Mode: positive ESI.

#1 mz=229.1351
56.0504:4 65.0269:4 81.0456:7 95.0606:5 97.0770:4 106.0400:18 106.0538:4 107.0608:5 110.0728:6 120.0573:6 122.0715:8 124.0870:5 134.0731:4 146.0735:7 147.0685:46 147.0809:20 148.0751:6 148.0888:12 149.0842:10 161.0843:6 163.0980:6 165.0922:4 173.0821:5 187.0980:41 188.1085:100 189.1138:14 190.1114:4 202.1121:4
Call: Fragments with one fitting formula: 95.0606 C5H7N2+, 81.0456 C4H5N2+. No confident formula. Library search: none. tR 7.4 min.

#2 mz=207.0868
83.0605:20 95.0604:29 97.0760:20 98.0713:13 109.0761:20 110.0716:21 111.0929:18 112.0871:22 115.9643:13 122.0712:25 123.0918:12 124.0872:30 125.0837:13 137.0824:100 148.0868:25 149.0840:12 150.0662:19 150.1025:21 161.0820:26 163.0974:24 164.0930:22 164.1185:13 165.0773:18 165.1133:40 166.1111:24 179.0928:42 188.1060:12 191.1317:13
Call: Precursor loses CO to 179.0928, C2H2O to 165.0773, CO2 to 163.0974, CH2O2 to 161.0820. Tentative composition C9H11N4O2+. This spectrum alone may not be enough to confirm it. tR 7.6 min.

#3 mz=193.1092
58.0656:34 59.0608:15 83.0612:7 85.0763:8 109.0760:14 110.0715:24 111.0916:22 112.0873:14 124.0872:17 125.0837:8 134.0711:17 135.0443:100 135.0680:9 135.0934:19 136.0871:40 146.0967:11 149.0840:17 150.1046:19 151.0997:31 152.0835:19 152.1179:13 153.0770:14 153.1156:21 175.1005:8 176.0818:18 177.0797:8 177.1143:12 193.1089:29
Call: Precursor loses NH3 to 176.0818, C2H2O to 151.0997, HNCO to 150.1046. Tentative composition C9H13N4O+. This spectrum alone may not be enough to confirm it. tR 7.8 min.

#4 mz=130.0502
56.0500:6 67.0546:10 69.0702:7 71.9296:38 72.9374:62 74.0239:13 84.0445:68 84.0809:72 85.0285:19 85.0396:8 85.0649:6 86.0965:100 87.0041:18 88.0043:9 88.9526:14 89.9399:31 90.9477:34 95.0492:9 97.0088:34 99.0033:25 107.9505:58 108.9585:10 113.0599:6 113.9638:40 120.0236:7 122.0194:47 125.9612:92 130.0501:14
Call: Precursor loses CH3NO to 85.0285, CH2O2 to 84.0445. Tentative composition C5H8NO3+. This scan alone may not settle the call. Much of the strong signal is not assigned to this ion. tR 8.5 min.

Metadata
Sample origin: Mus musculus
Instrument: Q-Exactive
Preparation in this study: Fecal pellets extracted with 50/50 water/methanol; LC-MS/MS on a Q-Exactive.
This injection: extract: 50/50 water/methanol; dose: 8 weeks; cage: 1; genotype: LDLR knockout; medium: high-fat diet; treatment: intermittent hypoxia (IHH); setting: In chamber; latitude and longitude as deposited: 32.84 N, 117.26 W; time: collection 16; material: feces
Title: Mouse Fecal Metabolites
MassIVE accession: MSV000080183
